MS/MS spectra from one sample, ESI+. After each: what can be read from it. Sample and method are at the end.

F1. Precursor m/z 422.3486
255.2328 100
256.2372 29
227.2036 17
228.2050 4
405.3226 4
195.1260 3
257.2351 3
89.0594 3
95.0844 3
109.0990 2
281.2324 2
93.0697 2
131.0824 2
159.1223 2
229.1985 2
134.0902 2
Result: The ion is C22H48NO6+. Some main peaks are unassigned, so the spectrum may be mixed. Eluted at 331 s.

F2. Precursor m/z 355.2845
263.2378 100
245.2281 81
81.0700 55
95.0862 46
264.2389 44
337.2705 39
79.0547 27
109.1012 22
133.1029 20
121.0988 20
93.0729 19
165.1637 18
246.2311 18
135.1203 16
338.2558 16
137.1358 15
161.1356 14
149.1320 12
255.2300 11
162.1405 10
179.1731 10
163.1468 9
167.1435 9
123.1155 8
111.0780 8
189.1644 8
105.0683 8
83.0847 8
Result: The ion is C21H39O4+. This scan alone may not settle the call. (p = 0.93). Eluted at 331 s.
Peak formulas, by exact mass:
- m/z 79.0547 C6H7+
- m/z 81.0700 C6H9+
- m/z 95.0862 C7H11+
- m/z 109.1012 C8H13+
- m/z 165.1637 C12H21+
- m/z 167.1435 C11H19O+
- m/z 189.1644 C14H21+
- m/z 245.2281 C18H29+
- m/z 263.2378 C18H31O+ (C3H8O3 lost)

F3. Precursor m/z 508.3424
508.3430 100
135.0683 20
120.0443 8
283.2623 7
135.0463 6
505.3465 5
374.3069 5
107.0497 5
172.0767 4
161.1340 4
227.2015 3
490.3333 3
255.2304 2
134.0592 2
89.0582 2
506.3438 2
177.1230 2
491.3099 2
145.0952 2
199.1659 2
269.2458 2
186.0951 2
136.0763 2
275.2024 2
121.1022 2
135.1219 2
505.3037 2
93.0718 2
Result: Mass differences fit H2O to 490.3333. By mass alone: 136.0763 C8H10NO+, 121.1022 C9H13+, 107.0497 C7H7O+. No formula scored well. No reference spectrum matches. Eluted at 337 s.

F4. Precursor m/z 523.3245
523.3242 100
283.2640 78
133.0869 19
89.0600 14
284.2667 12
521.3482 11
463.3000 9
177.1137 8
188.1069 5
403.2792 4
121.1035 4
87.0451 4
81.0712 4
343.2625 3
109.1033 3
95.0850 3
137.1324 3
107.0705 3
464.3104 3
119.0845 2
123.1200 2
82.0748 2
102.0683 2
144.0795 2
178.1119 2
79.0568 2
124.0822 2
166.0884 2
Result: Tentative composition C27H48NaO8+. This scan alone may not settle the call. (p = 0.69). Eluted at 338 s.
Peak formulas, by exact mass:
- m/z 87.0451 C4H7O2+
- m/z 283.2640 C18H35O2+
- m/z 343.2625 C21H36NaO2+
- m/z 523.3242 C27H48NaO8+ (precursor)

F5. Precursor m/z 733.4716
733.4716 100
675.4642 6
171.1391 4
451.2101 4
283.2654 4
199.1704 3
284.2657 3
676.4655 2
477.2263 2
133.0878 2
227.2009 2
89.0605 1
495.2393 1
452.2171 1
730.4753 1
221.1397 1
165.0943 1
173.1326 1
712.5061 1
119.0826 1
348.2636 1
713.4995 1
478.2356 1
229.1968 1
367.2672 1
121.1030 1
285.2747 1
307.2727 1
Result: By mass alone: 173.1326 C13H17+, 171.1391 C10H19O2+, 89.0605 C4H9O2+. No formula scored well. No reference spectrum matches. Eluted at 351 s.

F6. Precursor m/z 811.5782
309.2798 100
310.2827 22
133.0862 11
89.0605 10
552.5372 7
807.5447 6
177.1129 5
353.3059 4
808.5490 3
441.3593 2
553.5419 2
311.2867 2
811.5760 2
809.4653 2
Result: Tentatively CCCCCCCCC=CCCCCCCCC(=O)OCCOCCOCCOCCOCCOCCOCCOCCOCCOCCOCCOCCO or a related isomer (C42H82O14, [M+H]+). (p = 0.60). Eluted at 354 s.
Chance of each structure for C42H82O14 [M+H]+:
- CCCCCCCCC=CCCCCCCCC(=O)OCCOCCOCCOCCOCCOCCOCCOCCOCCOCCOCCOCCO, p=0.60
- CCCCCCCCC=CCCCCCCCC(=O)C(O)COCCOCCOCCOCCOCCOCCOCCOCCOCCOCCOCCO, p=0.04
- none of these, p=0.36
Peak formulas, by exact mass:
- m/z 89.0605 C4H9O2+
- m/z 133.0862 C6H13O3+
- m/z 177.1129 C8H17O4+
- m/z 309.2798 C20H37O2+
- m/z 811.5760 C42H83O14+ (precursor)

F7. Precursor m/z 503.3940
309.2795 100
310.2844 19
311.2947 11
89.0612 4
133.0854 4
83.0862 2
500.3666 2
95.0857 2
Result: Ion C28H55O7+, likely [M+H]+ of C28H54O7; structure open. Class: Fatty Acyls. (p = 0.82). Eluted at 375 s.
Peak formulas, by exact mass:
- m/z 309.2795 C20H37O2+
- m/z 311.2947 C20H39O2+

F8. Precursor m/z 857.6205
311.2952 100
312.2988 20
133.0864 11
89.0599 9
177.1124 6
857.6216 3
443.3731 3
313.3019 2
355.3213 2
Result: Tentative composition C44H89O15+. (p = 0.73). Eluted at 385 s.
Peak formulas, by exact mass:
- m/z 89.0599 C4H9O2+
- m/z 133.0864 C6H13O3+
- m/z 177.1124 C8H17O4+
- m/z 311.2952 C20H39O2+
- m/z 857.6216 C44H89O15+ (precursor)

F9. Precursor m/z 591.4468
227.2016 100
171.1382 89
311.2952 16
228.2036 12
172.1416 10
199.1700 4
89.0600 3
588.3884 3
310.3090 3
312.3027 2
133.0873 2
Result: [M+H]+ of C32H62O9; probably CCCCCCCCCCCC(=O)OCCOCCOCCOCCOCCOCCOC(=O)CCCCCCC or a near isomer. (p = 0.72). Eluted at 414 s.
Chance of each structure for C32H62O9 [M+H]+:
- CCCCCCCCCCCC(=O)OCCOCCOCCOCCOCCOCCOC(=O)CCCCCCC, p=0.72
- CCCCCCCCCCCC(=O)OCCOCCOCCOCCOCCOCCOC(=O)C(CC)CCCC, p=0.03
- none of these, p=0.25
Peak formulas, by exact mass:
- m/z 171.1382 C10H19O2+
- m/z 227.2016 C14H27O2+
- m/z 311.2952 C20H39O2+

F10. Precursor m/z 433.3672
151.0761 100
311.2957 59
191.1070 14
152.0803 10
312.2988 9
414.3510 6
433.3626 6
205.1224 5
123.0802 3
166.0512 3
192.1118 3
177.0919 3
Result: Tentative composition C28H49O3+. (p = 0.54). Eluted at 414 s.
Chance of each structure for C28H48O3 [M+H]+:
- 13'-Hydroxy-gamma-tocopherol, Cc1c(O)cc2c(c1C)OC(C)(CCCC(C)CCCC(C)CCCC(C)CO)CC2, p=0.12
- CC1=C(C)C2(O)OC(C)(CCCC(C)CCCC(C)CCCC(C)C)CCC2=CC1=O, p=0.06
- beta-Tocopheryl quinone, CC1=CC(=O)C(C)=C(CCC(C)(O)CCCC(C)CCCC(C)CCCC(C)C)C1=O, p=0.06
- Cc1cc(O)c(C)c2c1OC(C)(CCCC(C)CCCC(C)CCCC(C)CO)CC2 (in silico), p=0.05
- none of these, p=0.71
Peak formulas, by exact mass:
- m/z 151.0761 C9H11O2+
- m/z 191.1070 C12H15O2+
- m/z 205.1224 C13H17O2+
- m/z 311.2957 C20H39O2+

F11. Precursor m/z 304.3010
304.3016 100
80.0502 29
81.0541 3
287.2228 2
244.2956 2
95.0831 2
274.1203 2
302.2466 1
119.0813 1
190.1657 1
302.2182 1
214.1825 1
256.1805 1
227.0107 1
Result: The ion is C21H38N+. Class: Pyridines and derivatives. This scan alone may not settle the call. (p = 0.98). Eluted at 419 s.
Peak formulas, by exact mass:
- m/z 80.0502 C5H6N+
- m/z 304.3016 C21H38N+ (precursor)

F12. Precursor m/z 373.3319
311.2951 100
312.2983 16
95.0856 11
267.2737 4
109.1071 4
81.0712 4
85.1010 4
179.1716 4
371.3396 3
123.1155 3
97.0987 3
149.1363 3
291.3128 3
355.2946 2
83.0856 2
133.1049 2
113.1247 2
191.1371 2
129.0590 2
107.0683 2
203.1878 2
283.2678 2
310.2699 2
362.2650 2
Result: Ion C22H45O4+, likely [M+H]+ of C22H44O4; structure open. This scan alone may not settle the call. (p = 0.83). Eluted at 432 s.
Chance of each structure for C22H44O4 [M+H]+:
- 2-(2-hydroxyethoxy)ethyl octadecanoate, CCCCCCCCCCCCCCCCCC(=O)OCCOCCO, p=0.35
- 2-(2-hydroxyethoxy)ethyl 16-methylheptadecanoate, CC(C)CCCCCCCCCCCCCCC(=O)OCCOCCO, p=0.15
- 2-(2-hydroxyethoxy)ethyl 2-octyldecanoate, CCCCCCCCC(CCCCCCCC)C(=O)OCCOCCO, p=0.04
- none of these, p=0.46
Peak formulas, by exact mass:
- m/z 95.0856 C7H11+
- m/z 311.2951 C20H39O2+ (C2H6O2 lost)

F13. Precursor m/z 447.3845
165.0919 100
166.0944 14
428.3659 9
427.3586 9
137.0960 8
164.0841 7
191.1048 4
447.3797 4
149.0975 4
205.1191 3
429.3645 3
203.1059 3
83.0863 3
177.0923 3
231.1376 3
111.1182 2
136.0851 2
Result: Tentatively Cc1c(C)c2c(c(C)c1O)CCC(C)(CCCC(C)CC(O)CC(C)CCCC(C)C)O2 or a related isomer (C29H50O3, [M+H]+). Class: Prenol lipids. (p = 0.52). Eluted at 433 s.
Chance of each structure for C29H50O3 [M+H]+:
- 13-hydroxy-alpha-tocopherol, Cc1c(C)c2c(c(C)c1O)CCC(C)(CCCC(C)CCCC(C)CCCC(C)CO)O2, p=0.30
- Cc1c(C)c2c(c(C)c1O)CCC(C)(CCCC(C)CC(O)CC(C)CCCC(C)C)O2, p=0.11
- Cc1c(C)c2c(c(C)c1O)CCC(C)(CCCC(C)CCCC(C)CCCC(C)(C)O)O2, p=0.06
- Tocopherylquinone, CC1=C(C)C(=O)C(CCC(C)(O)CCCC(C)CCCC(C)CCCC(C)C)=C(C)C1=O, p=0.03
- none of these, p=0.50
Peak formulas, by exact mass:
- m/z 137.0960 C9H13O+
- m/z 165.0919 C10H13O2+
- m/z 447.3797 C29H51O3+ (precursor)

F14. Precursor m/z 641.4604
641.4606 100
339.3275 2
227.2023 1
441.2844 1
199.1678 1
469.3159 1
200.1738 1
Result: Tentatively CCCCCCCCCCCC(=O)OCCOCCOCCOCCOCCOCCOC(=O)CCCCCCCCC or a related isomer (C34H66O9, [M+Na]+). (p = 0.61). Eluted at 443 s.
Chance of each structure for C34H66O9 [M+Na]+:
- CCCCCCCCCCCC(=O)OCCOCCOCCOCCOCCOCCOC(=O)CCCCCCCCC, p=0.61
- none of these, p=0.39
Peak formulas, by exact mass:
- m/z 227.2023 C14H27O2+
- m/z 339.3275 C22H43O2+
- m/z 441.2844 C22H42NaO7+
- m/z 469.3159 C24H46NaO7+
- m/z 641.4606 C34H66NaO9+ (precursor)

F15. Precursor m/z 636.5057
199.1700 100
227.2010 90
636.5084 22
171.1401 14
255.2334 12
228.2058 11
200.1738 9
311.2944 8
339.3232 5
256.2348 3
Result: Tentatively CCCCCCCCCCCC(=O)OCCOCCOCCOCCOCCOCCOC(=O)CCCCCCCCC or a related isomer (C34H66O9, [M+NH4]+). (p = 0.63). Eluted at 444 s.
Chance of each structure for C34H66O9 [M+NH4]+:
- CCCCCCCCCCCC(=O)OCCOCCOCCOCCOCCOCCOC(=O)CCCCCCCCC, p=0.63
- none of these, p=0.37
Peak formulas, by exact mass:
- m/z 199.1700 C12H23O2+
- m/z 227.2010 C14H27O2+
- m/z 255.2334 C16H31O2+
- m/z 311.2944 C20H39O2+
- m/z 636.5084 C34H70NO9+ (precursor)

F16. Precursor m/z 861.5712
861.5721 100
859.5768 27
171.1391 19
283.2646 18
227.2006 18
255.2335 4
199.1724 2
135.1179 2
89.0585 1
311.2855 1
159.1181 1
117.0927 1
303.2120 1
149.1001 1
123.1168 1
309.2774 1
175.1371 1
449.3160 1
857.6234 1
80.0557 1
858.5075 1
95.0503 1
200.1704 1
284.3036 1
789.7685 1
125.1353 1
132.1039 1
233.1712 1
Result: By mass alone: 171.1391 C10H19O2+, 159.1181 C12H15+, 135.1179 C10H15+. No formula scored well. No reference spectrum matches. Eluted at 447 s.

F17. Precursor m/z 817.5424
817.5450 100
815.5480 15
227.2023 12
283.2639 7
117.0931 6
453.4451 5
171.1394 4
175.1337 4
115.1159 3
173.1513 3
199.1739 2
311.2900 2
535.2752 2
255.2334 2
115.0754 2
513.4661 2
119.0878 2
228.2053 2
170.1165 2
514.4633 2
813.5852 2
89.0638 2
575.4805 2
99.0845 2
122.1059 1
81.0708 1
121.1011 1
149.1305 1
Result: By mass alone: 171.1394 C10H19O2+, 121.1011 C9H13+, 81.0708 C6H9+. No formula scored well. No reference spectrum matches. Eluted at 454 s.

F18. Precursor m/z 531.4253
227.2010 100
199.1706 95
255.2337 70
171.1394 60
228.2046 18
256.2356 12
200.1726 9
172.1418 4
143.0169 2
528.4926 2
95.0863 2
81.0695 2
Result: Tentative composition C30H59O7+. (p = 0.59). Eluted at 462 s.
Chance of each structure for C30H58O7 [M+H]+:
- CCCCCCCCCCCC(=O)OCCOCCOCCOCCOC(=O)CCCCCCCCC, p=0.48
- none of these, p=0.52
Peak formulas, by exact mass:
- m/z 171.1394 C10H19O2+
- m/z 199.1706 C12H23O2+
- m/z 227.2010 C14H27O2+
- m/z 255.2337 C16H31O2+

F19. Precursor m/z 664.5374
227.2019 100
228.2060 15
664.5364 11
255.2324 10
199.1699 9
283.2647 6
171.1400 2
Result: Tentatively CCCCCCCCCCCCCCCC(=O)OCCOCCOCCOCCOCCOCCOC(=O)CCCCCCC or a related isomer (C36H70O9, [M+NH4]+). (p = 0.52). Eluted at 475 s.
Chance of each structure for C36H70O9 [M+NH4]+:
- CCCCCCCCCCCCCCCC(=O)OCCOCCOCCOCCOCCOCCOC(=O)CCCCCCC, p=0.29
- CCCCCCCCCCCC(=O)OCCOCCOCCOCCOCCOCCOC(=O)CCCCCCCCCCC, p=0.28
- CCCCCCCCCCCCCC(=O)OCCOCCOCCOCCOCCOCCOC(=O)CCCCCCCCC (in silico), p=0.04
- none of these, p=0.39
Peak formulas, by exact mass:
- m/z 199.1699 C12H23O2+
- m/z 227.2019 C14H27O2+
- m/z 255.2324 C16H31O2+
- m/z 283.2647 C18H35O2+
- m/z 664.5364 C36H74NO9+ (precursor)

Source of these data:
Organism or sample type: Homo sapiens
Instrument: maXis
Extract: 90% ethanol
Material: feces (swab extract)
Study: AMG 500 09202016
MassIVE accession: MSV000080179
